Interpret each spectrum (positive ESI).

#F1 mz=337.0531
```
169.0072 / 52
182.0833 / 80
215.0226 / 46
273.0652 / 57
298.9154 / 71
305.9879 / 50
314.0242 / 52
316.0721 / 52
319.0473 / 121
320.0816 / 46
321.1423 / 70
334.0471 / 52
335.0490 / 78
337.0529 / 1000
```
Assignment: Ion formula C13H14NaO9+; adduct and structure open. Another ion of the same compound would help confirm this. RT = 84 s

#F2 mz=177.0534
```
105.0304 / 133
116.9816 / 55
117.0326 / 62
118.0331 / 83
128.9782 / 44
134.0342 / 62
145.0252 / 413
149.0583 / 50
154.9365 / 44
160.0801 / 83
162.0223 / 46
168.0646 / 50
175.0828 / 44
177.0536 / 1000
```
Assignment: Ion formula C10H9O3+; adduct and structure open. This scan alone may not settle the call. RT = 84 s

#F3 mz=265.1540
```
115.0750 / 78 [C6H11O2+]
130.9990 / 49
145.0241 / 296
146.0219 / 44
158.0746 / 80
176.0687 / 49 [C10H10NO2+]
177.0220 / 44
177.0533 / 1000 [C10H9O3+ feruloyl acylium]
177.0861 / 82
178.0532 / 233
229.1266 / 44
235.0097 / 64
248.1307 / 127
265.1543 / 751 [precursor]
```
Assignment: Likely Feruloylputrescine, COc1cc(C=CC(=O)NCCCCN)ccc1O (C14H20N2O3, [M+H]+). This scan alone may not settle the call. RT = 89 s.
Candidates for C14H20N2O3 [M+H]+, with the chance of each: Feruloylputrescine, COc1cc(C=CC(=O)NCCCCN)ccc1O (72%) | COc1ccc(C=CC(=O)NCCCCN)cc1O (6%) | none of these (22%)

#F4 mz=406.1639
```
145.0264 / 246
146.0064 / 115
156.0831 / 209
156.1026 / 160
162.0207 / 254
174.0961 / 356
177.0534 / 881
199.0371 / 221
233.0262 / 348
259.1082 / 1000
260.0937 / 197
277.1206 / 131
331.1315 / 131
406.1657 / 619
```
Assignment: Tentative composition C24H24NO5+. This scan alone may not settle the call. RT = 98 s

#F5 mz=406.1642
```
145.0253 / 118
157.0693 / 68
162.0191 / 90
174.0893 / 45 [C11H12NO+]
177.0534 / 1000 [C10H9O3+]
178.0570 / 188
179.0442 / 54
179.0723 / 44
216.0724 / 47
259.1101 / 690 [C19H15O+]
260.1151 / 60
277.1217 / 66 [C19H17O2+]
331.1367 / 81
406.1653 / 496 [precursor]
```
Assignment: Tentative composition C24H24NO5+. This scan alone may not settle the call. RT = 98 s

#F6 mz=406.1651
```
145.0261 / 130
162.0174 / 140
174.0924 / 50
177.0536 / 1000 [C10H9O3+]
178.0586 / 44
179.0472 / 79 [C13H7O+]
199.0358 / 54
233.0242 / 79
259.1128 / 342 [C19H15O+]
261.1053 / 30
277.1290 / 62
331.1370 / 84
388.1523 / 49 [C24H22NO4+]
406.1658 / 474 [precursor]
```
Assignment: Tentative composition C24H24NO5+. This scan alone may not settle the call. RT = 99 s

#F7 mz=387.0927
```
89.0330 / 118
117.0311 / 58
121.0728 / 76
124.0737 / 60
134.0353 / 53
135.0421 / 71 [C8H7O2+]
145.0292 / 416 [C9H5O2+]
149.0571 / 101
177.0531 / 1000 [C10H9O3+]
178.0571 / 131
187.0207 / 63
313.8931 / 63
330.9255 / 73
343.1472 / 96
```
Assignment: Ion C16H19O11+, likely [M+H]+ of C16H18O11; structure open. This scan alone may not settle the call. RT = 100 s.
Candidates for C16H18O11 [M+H]+, with the chance of each: O-Feruloylgalactaric acid, COc1cc(C=CC(=O)OC(C(=O)O)C(O)C(O)C(O)C(=O)O)ccc1O (26%) | none of these (74%)

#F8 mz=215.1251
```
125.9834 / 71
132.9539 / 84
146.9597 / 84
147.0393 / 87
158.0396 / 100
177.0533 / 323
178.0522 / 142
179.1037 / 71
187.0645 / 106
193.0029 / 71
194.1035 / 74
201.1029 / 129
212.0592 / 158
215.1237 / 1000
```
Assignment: Ion formula C9H20NaO4+; adduct and structure open. Another ion of the same compound would help confirm this. RT = 102 s

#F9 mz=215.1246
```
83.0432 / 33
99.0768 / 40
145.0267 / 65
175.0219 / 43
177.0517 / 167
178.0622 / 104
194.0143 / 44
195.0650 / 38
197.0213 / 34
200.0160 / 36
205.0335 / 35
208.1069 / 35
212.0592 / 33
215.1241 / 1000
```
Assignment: Ion formula C9H20NaO4+; adduct and structure open. Another ion of the same compound would help confirm this. RT = 103 s

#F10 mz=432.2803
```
89.0580 / 82 [C4H9O2+]
127.0368 / 45
133.0830 / 143
135.1116 / 65
177.1104 / 127 [C8H17O4+]
325.1006 / 63
371.2379 / 61
383.1016 / 48
415.2530 / 829 [C18H39O10+]
416.2582 / 216
416.8482 / 48
420.0213 / 47
430.1566 / 56
432.2816 / 1000 [precursor]
```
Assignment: Likely Nonaethylene glycol, OCCOCCOCCOCCOCCOCCOCCOCCOCCO (C18H38O10, [M+NH4]+). This scan alone may not settle the call. RT = 117 s.
Candidates for C18H38O10 [M+NH4]+, with the chance of each: Nonaethylene glycol, OCCOCCOCCOCCOCCOCCOCCOCCOCCO (81%) | none of these (19%)

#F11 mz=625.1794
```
325.0758 / 144 [C11H17O11+]
339.0890 / 210 [C12H19O11+]
355.0854 / 385 [C12H19O12+]
367.0804 / 210 [C20H15O7+]
368.0844 / 169
385.0885 / 213 [C20H17O8+]
409.0883 / 144
433.0996 / 201 [C17H21O13+]
439.1043 / 154 [C16H23O14+]
487.1246 / 370
505.1211 / 295 [C20H25O15+]
589.1506 / 185 [C28H29O14+]
607.1636 / 781 [C28H31O15+]
625.1732 / 1000 [precursor]
```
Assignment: Tentative composition C28H33O16+. RT = 119 s

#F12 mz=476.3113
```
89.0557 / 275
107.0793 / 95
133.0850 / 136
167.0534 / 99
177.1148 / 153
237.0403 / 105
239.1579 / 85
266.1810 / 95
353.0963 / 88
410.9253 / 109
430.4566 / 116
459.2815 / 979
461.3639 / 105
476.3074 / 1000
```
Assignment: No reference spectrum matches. Ranked ion formulas (unconfirmed): C24H47NO6P+ (50% of fragment height). Mass differences fit NH3 to 459.2815. RT = 128 s

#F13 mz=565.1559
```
283.0603 / 266 [C16H11O5+]
284.0657 / 93
309.0728 / 90 [C18H13O5+]
313.0720 / 420 [C17H13O6+]
314.0741 / 86
337.0702 / 200 [C19H13O6+]
349.0695 / 44
367.0807 / 67 [C20H15O7+]
379.0820 / 98 [C14H19O12+]
397.0932 / 135
415.1027 / 172
433.1136 / 1000 [C21H21O10+]
434.1169 / 246
565.1567 / 377 [precursor]
```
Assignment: [M+H]+ of C26H28O14; a weak lead is O=c1cc(-c2ccc(O)cc2)oc2c(C3OC(CO)C(O)C(O)C3OC3OC(CO)C(O)C3O)c(O)cc(O)c12 or something close to it. RT = 135 s.
Candidates for C26H28O14 [M+H]+, with the chance of each: Isovitexin 2''-O-arabinoside, O=c1cc(-c2ccc(O)cc2)oc2cc(O)c(C3OC(CO)C(O)C(O)C3OC3OCC(O)C(O)C3O)c(O)c12 (10%) | O=c1cc(-c2ccc(O)cc2)oc2c(C3OC(CO)C(O)C(O)C3OC3OCC(O)C(O)C3O)c(O)cc(O)c12 (6%) | O=c1cc(-c2ccc(O)cc2)oc2c(C3OC(CO)C(O)C(O)C3OC3OC(CO)C(O)C3O)c(O)cc(O)c12 (4%) | none of these (80%)

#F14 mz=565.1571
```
283.0588 / 123 [C16H11O5+]
284.0692 / 98
297.0735 / 31 [C17H13O5+]
313.0697 / 399 [C17H13O6+]
314.0724 / 58
323.0891 / 46 [C19H15O5+]
337.0693 / 42 [C19H13O6+]
379.0862 / 47 [C14H19O12+]
397.0925 / 70
398.0971 / 32
415.1021 / 150 [C21H19O9+]
433.1137 / 430 [C21H21O10+]
434.1159 / 77
565.1569 / 1000 [precursor]
```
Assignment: [M+H]+ of C26H28O14; a weak lead is O=c1cc(-c2ccc(O)cc2)oc2c(C3OC(CO)C(O)C(O)C3OC3OC(CO)C(O)C3O)c(O)cc(O)c12 or something close to it. RT = 137 s.
Candidates for C26H28O14 [M+H]+, with the chance of each: Isovitexin 2''-O-arabinoside, O=c1cc(-c2ccc(O)cc2)oc2cc(O)c(C3OC(CO)C(O)C(O)C3OC3OCC(O)C(O)C3O)c(O)c12 (10%) | O=c1cc(-c2ccc(O)cc2)oc2c(C3OC(CO)C(O)C(O)C3OC3OCC(O)C(O)C3O)c(O)cc(O)c12 (6%) | O=c1cc(-c2ccc(O)cc2)oc2c(C3OC(CO)C(O)C(O)C3OC3OC(CO)C(O)C3O)c(O)cc(O)c12 (4%) | none of these (80%)

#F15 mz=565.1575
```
283.0595 / 119 [C16H11O5+]
284.0671 / 41
313.0712 / 396 [C17H13O6+]
314.0736 / 40
323.0920 / 30 [C19H15O5+]
337.0684 / 59 [C19H13O6+]
367.0835 / 29
379.0806 / 40
397.0916 / 105 [C21H17O8+]
415.1017 / 71 [C21H19O9+]
433.1143 / 280 [C21H21O10+]
434.1158 / 67
445.1245 / 30
565.1568 / 1000 [precursor]
```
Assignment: [M+H]+ of C26H28O14; a weak lead is O=c1cc(-c2ccc(O)cc2)oc2c(C3OC(CO)C(O)C(O)C3OC3OC(CO)C(O)C3O)c(O)cc(O)c12 or something close to it. RT = 138 s.
Candidates for C26H28O14 [M+H]+, with the chance of each: Isovitexin 2''-O-arabinoside, O=c1cc(-c2ccc(O)cc2)oc2cc(O)c(C3OC(CO)C(O)C(O)C3OC3OCC(O)C(O)C3O)c(O)c12 (10%) | O=c1cc(-c2ccc(O)cc2)oc2c(C3OC(CO)C(O)C(O)C3OC3OCC(O)C(O)C3O)c(O)cc(O)c12 (6%) | O=c1cc(-c2ccc(O)cc2)oc2c(C3OC(CO)C(O)C(O)C3OC3OC(CO)C(O)C3O)c(O)cc(O)c12 (4%) | none of these (80%)

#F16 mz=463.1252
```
151.0372 / 102 [C8H7O3+]
313.0718 / 178 [C17H13O6+]
314.0803 / 64
324.0584 / 69
328.0567 / 101
343.0826 / 555 [C18H15O7+]
353.1044 / 93
373.0872 / 112 [C19H17O8+]
375.2443 / 60
409.0946 / 115
427.1008 / 264 [C22H19O9+]
445.0993 / 123
445.1316 / 85
463.1226 / 1000 [precursor]
```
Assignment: Tentative composition C22H23O11+. RT = 149 s

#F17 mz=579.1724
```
271.0613 / 1000 [C15H11O5+]
272.0636 / 170
273.0621 / 24
433.1136 / 550 [C21H21O10+]
434.1153 / 126
435.1261 / 33
579.1733 / 265 [precursor]
```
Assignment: [M+H]+ of C27H30O14; a weak lead is Isorhoifolin, CC1OC(OCC2OC(Oc3cc(O)c4c(=O)cc(-c5ccc(O)cc5)oc4c3)C(O)C(O)C2O)C(O)C(O)C1O or something close to it. RT = 161 s.
Candidates for C27H30O14 [M+H]+, with the chance of each: Isorhoifolin, CC1OC(OCC2OC(Oc3cc(O)c4c(=O)cc(-c5ccc(O)cc5)oc4c3)C(O)C(O)C2O)C(O)C(O)C1O (68%) | none of these (32%)

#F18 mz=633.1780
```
129.0522 / 80 [C4H10NaO3+]
147.0631 / 55 [C6H11O4+]
177.0528 / 91
303.0866 / 264 [C16H15O6+]
304.0897 / 137
305.0895 / 65
377.0526 / 141
395.0615 / 187 [C17H15O11+]
476.1157 / 333
630.1706 / 249
630.6671 / 236
631.1687 / 73
631.6736 / 65
633.1777 / 1000 [precursor]
```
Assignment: [M+Na]+ of C28H34O15; probably COc1cc(C2CC(=O)c3c(O)cc(OC4OC(CO)C(O)C(O)C4OC4OC(C)C(O)C(O)C4O)cc3O2)ccc1O or a near isomer. RT = 166 s.
Candidates for C28H34O15 [M+Na]+, with the chance of each: Hesperidin, COc1ccc(C2CC(=O)c3c(O)cc(OC4OC(COC5OC(C)C(O)C(O)C5O)C(O)C(O)C4O)cc3O2)cc1O (30%) | Neohesperidin, COc1ccc(C2CC(=O)c3c(O)cc(OC4OC(CO)C(O)C(O)C4OC4OC(C)C(O)C(O)C4O)cc3O2)cc1O (9%) | Clematin, COc1cc(C2CC(=O)c3c(O)cc(OC4OC(COC5OC(C)C(O)C(O)C5O)C(O)C(O)C4O)cc3O2)ccc1O (7%) | COc1cc(C2CC(=O)c3c(O)cc(OC4OC(CO)C(O)C(O)C4OC4OC(C)C(O)C(O)C4O)cc3O2)ccc1O (5%) | COc1ccc(C=CC(=O)c2c(O)cc(OC3OC(CO)C(O)C(O)C3OC3OC(C)C(O)C(O)C3O)cc2O)cc1O (4%) | none of these (45%)

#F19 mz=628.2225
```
147.0620 / 53
153.0139 / 123
177.0512 / 119
192.0032 / 40
303.0853 / 1000 [C16H15O6+]
304.0903 / 159
341.0374 / 52
344.0184 / 40
377.0606 / 159
449.1437 / 210 [C22H25O10+]
465.1408 / 157
476.1178 / 337
477.1139 / 58
611.2010 / 108
```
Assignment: Hesperidin, COc1ccc(C2CC(=O)c3c(O)cc(OC4OC(COC5OC(C)C(O)C(O)C5O)C(O)C(O)C4O)cc3O2)cc1O or a close isomer (C28H34O15, [M+NH4]+). This scan alone may not settle the call. RT = 166 s.
Candidates for C28H34O15 [M+NH4]+, with the chance of each: Hesperidin, COc1ccc(C2CC(=O)c3c(O)cc(OC4OC(COC5OC(C)C(O)C(O)C5O)C(O)C(O)C4O)cc3O2)cc1O (35%) | Neohesperidin, COc1ccc(C2CC(=O)c3c(O)cc(OC4OC(CO)C(O)C(O)C4OC4OC(C)C(O)C(O)C4O)cc3O2)cc1O (8%) | COc1ccc(C2CC(=O)c3c(O)cc(OC4OC(CO)C(OC5OC(C)C(O)C(O)C5O)C(O)C4O)cc3O2)cc1O (6%) | none of these (51%)

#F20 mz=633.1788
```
269.0298 / 43 [C11H9O8+]
303.0872 / 162 [C16H15O6+]
304.0855 / 49
323.0240 / 47
325.0672 / 39
331.0987 / 81
333.0448 / 47
419.0709 / 43
465.1381 / 44
476.1096 / 49
630.1799 / 104
630.6712 / 82
631.1699 / 208
633.1821 / 1000 [precursor]
```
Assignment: Tentative composition C28H34NaO15+. RT = 168 s.
Candidates for C28H34O15 [M+Na]+, with the chance of each: Hesperidin, COc1ccc(C2CC(=O)c3c(O)cc(OC4OC(COC5OC(C)C(O)C(O)C5O)C(O)C(O)C4O)cc3O2)cc1O (7%) | COc1ccc(C2CC(=O)c3c(O)cc(OC4OC(CO)C(OC5OC(C)C(O)C(O)C5O)C(O)C4O)cc3O2)cc1O (3%) | COc1ccc(C2CC(=O)c3c(O)cc(OC4OCC(O)(COC5OC(C)C(O)C(O)C5O)C(O)C4O)cc3O2)cc1O (3%) | none of these (87%)

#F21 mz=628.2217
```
85.0222 / 263
129.0522 / 599
251.0194 / 180 [C11H7O7+]
258.0544 / 166
301.0674 / 383 [C16H13O6+]
303.0837 / 1000 [C16H15O6+]
304.0856 / 369
377.0634 / 203
395.0566 / 226 [C17H15O11+]
447.1286 / 180
449.1445 / 364
465.1404 / 189
476.1134 / 428
535.2259 / 161
```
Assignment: Tentative composition C28H38NO15+. RT = 168 s

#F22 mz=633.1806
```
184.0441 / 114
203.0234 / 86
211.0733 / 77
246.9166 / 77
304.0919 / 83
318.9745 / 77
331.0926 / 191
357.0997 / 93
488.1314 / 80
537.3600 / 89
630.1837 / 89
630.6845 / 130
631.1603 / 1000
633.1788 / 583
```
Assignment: Tentative composition C28H34NaO15+. RT = 169 s

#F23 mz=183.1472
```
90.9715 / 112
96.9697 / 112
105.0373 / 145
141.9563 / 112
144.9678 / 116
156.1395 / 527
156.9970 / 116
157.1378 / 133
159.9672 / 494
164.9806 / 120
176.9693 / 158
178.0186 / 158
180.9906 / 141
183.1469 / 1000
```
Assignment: Ion formula C10H19N2O+; adduct and structure open. This scan alone may not settle the call. Much of the strong signal is not assigned to this ion. RT = 175 s

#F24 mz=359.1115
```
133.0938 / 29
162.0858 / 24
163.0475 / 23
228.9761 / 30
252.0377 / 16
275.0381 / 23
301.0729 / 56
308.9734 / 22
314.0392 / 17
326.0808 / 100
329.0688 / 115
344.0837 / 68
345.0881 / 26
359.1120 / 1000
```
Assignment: Tentative composition C19H19O7+. RT = 249 s

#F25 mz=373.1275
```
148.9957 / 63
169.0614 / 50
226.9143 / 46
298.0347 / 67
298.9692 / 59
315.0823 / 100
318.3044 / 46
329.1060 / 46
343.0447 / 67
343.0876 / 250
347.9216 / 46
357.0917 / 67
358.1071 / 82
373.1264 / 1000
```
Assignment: Tentative composition C20H21O7+. This scan alone may not settle the call. RT = 272 s

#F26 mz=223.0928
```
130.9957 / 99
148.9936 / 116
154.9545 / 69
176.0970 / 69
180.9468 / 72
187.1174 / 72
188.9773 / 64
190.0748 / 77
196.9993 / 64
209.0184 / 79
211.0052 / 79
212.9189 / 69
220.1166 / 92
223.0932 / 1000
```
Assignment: Ion formula C10H16NaO4+; adduct and structure open. Another ion of the same compound would help confirm this. RT = 273 s

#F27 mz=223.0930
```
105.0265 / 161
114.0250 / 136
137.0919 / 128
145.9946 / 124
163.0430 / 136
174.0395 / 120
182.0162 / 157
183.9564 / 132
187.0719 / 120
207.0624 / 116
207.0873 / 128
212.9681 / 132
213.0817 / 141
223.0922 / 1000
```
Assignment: Tentative composition C10H16NaO4+. Another ion of the same compound would help confirm this. Much of the strong signal is not assigned to this ion. RT = 274 s

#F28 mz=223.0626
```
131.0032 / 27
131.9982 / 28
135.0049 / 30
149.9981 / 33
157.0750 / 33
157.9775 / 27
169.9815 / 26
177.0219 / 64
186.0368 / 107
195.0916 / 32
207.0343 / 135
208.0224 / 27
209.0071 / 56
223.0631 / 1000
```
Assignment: Likely siloxane background ion. This scan alone may not settle the call. RT = 286 s

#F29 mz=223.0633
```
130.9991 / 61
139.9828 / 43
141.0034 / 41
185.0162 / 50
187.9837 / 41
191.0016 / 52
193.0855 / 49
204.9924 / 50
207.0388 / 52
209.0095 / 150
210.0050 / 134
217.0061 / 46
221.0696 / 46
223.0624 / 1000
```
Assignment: Likely siloxane background ion. This scan alone may not settle the call. RT = 287 s

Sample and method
Source: Citrus sinensis
Acquired on: maXis 4G
Extract: ethanol (100%)
Material: leaf
Title: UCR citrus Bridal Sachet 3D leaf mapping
Tags: citrus, orange, HLB, greening, leaf
